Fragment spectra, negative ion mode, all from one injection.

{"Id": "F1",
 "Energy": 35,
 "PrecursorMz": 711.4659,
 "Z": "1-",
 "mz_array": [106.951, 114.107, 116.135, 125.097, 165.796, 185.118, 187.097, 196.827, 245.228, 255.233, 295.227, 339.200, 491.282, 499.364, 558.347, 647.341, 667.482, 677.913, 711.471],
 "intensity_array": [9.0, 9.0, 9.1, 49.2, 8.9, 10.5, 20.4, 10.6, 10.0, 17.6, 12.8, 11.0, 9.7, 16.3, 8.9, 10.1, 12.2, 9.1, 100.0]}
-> Candidate ion formulas, none certain: C39H67O11- (score 0.64, explains 62%). If right, neutral C39H68O11, [M-H]-. Assuming C39H67O11-: assigned ions: 667.482 C38H67O9-, 499.364 C28H51O7-, 491.282 C24H43O10-, 339.200 C15H31O8-, 295.227 C18H31O3-, 255.233 C16H31O2-, 245.228 C18H29-, 187.097 C9H15O4-, 185.118 C10H17O3-, 125.097 C8H13O-. RT 2.1 min.

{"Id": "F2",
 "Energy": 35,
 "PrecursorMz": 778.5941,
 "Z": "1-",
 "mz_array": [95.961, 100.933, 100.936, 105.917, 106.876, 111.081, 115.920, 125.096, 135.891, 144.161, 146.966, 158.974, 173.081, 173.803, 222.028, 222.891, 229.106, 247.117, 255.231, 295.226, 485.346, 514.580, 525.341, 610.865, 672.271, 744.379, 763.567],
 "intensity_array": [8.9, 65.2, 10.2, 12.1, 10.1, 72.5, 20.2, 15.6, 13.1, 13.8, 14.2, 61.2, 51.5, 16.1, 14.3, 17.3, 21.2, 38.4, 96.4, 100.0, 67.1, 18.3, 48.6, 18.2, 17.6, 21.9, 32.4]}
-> Best ion formula, uncertain: C46H81O9-. RT 4.5 min.

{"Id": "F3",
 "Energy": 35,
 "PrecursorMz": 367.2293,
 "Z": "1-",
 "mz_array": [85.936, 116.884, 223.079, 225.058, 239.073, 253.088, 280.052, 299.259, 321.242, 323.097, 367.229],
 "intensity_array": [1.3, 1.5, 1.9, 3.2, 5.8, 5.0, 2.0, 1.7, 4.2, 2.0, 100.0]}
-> Candidate ion formulas, none certain: C21H35O3S- (score 0.14, explains 68%). RT 2.0 min.

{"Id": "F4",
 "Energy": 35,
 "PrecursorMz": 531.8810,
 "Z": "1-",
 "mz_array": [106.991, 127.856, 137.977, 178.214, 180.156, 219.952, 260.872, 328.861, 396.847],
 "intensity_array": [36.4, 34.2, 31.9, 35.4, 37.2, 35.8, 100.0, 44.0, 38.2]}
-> Reads as inorganic or metal-containing ion. RT 1.1 min.

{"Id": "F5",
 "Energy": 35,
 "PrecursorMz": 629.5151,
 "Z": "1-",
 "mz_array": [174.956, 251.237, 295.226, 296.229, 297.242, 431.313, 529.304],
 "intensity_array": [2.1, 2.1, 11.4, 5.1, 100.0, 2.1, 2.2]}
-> Candidate ion formulas, none certain: C40H69O5- (score 0.82, explains 60%). If right, neutral C40H70O5, [M-H]-. Assuming C40H69O5-: assigned ions: 297.242 C18H33O3-, 295.226 C18H31O3-. RT 2.1 min.

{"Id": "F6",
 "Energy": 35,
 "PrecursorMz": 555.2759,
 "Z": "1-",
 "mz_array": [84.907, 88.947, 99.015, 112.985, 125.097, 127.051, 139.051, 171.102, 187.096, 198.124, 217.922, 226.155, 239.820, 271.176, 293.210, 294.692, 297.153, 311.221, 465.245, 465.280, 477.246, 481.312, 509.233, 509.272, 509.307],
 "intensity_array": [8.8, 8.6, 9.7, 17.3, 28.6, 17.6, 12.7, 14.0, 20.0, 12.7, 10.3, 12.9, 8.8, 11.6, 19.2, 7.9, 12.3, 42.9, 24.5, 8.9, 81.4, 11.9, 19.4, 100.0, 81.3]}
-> Mass differences fit CH2O2 to 509.272. The spectrum may be mixed. RT 1.7 min.

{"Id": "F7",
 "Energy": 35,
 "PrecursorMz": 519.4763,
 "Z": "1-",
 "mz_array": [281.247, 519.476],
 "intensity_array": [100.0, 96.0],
 "annotation": ["C18H33O2-", "precursor"]}
-> Likely formula C34H64O3 ([M-H]-, ion C34H63O3-). This scan alone may not settle the call. RT 6.3 min.
Possible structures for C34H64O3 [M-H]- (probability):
- [(Z,12R)-12-hydroxyoctadec-9-enyl] (Z)-hexadec-9-enoate, CCCCCCC=CCCCCCCCC(=O)OCCCCCCCCC=CCC(O)CCCCCC: 18%
- [(Z)-hexadec-9-enoyl] octadecanoate, CCCCCCC=CCCCCCCCC(=O)OC(=O)CCCCCCCCCCCCCCCCC: 10%
- 16-hydroxyhexadecyl (9Z,12Z)-octadeca-9,12-dienoate, CCCCCC=CCC=CCCCCCCCC(=O)OCCCCCCCCCCCCCCCCO: 5%
- none of these: 67%

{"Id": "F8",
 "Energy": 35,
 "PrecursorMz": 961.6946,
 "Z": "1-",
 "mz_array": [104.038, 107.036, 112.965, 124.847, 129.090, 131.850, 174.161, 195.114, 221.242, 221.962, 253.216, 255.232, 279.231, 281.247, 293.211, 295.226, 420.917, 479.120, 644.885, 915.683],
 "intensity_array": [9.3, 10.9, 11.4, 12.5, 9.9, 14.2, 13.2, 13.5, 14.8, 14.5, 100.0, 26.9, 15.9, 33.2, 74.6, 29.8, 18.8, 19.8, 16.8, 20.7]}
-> Mass differences fit CH2O2 to 915.683. RT 7.2 min.

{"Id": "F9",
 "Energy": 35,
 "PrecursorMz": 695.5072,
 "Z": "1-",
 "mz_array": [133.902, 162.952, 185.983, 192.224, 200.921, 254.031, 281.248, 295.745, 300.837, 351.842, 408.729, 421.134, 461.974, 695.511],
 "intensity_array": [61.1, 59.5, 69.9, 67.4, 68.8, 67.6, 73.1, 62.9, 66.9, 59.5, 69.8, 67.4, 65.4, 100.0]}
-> Reads as inorganic or metal-containing ion. RT 3.2 min.

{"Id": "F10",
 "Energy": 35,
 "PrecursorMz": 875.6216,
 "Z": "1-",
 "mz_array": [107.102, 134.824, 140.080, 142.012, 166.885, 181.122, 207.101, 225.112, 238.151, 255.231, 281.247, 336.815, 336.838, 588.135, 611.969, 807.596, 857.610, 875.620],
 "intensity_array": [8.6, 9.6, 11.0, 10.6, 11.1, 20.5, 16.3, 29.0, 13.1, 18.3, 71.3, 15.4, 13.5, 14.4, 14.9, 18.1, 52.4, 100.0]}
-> Mass differences fit H2O to 857.610. RT 3.6 min.

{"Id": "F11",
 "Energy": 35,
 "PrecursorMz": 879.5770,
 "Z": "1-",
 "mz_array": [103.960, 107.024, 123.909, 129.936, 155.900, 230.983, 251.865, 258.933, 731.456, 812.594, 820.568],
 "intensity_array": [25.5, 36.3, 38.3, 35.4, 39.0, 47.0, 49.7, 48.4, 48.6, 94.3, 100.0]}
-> Best ion formula, uncertain: C47H84NaO13-. This ion alone may not settle the call. RT 2.9 min.

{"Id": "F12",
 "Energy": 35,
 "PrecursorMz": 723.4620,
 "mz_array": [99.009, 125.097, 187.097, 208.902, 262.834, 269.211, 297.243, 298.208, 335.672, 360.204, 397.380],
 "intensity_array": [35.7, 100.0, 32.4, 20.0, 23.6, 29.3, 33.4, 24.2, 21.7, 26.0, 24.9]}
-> Unknown. The spectrum may be mixed. RT 3.4 min.

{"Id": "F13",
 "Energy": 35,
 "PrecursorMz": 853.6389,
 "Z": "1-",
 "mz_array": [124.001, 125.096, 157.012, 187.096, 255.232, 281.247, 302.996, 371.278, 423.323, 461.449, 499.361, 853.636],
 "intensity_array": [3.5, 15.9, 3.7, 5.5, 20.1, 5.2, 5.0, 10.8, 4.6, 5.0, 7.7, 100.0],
 "annotation": ["", "C8H13O-", "C6H5O5-", "C9H15O4-", "C16H31O2-", "C18H33O2-", "", "C21H39O5-", "C29H43O2-", "", "C28H51O7-", "precursor"]}
-> Best ion formula, uncertain: C49H89O11-. This ion alone may not settle the call. RT 3.7 min.

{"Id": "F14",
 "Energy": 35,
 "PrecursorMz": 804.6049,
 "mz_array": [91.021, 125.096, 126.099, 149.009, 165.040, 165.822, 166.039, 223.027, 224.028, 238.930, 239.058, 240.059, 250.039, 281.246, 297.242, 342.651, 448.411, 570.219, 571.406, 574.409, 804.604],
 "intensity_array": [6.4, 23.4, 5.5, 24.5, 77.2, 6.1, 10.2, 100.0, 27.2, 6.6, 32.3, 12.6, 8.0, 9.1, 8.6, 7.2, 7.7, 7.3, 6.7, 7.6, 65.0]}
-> The ion is C48H83O9-. The selected precursor is its M+1 isotope peak. The spectrum may be mixed. RT 4.3 min.

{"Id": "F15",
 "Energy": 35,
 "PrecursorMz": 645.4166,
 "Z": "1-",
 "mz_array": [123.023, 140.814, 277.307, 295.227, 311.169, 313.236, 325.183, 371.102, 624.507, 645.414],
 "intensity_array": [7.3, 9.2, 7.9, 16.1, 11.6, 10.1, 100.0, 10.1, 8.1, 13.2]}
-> Candidate ion formulas, none certain: C34H61O11- (score 0.13, explains 66%). RT 1.9 min.

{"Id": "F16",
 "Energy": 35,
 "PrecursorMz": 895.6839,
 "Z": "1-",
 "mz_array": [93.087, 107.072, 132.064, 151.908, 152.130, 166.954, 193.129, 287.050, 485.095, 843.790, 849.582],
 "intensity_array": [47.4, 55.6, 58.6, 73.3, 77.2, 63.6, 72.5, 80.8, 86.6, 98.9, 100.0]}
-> Best ion formula, uncertain: C52H95O11-. This ion alone may not settle the call. Much of the strong signal is not assigned to this ion. RT 7.9 min.

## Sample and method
Organism: Homo sapiens
MS platform: Obitrap ID-X Tribrid
Study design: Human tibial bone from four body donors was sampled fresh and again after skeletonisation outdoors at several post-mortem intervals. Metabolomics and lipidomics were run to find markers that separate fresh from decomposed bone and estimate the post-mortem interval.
This injection: material: tibial bone; decomposition stage: Fresh; clinical group: deceased body donor; method: HILIC, negative ESI, metabolomics; time: 2-10 days (fresh, pre-placement)
Study: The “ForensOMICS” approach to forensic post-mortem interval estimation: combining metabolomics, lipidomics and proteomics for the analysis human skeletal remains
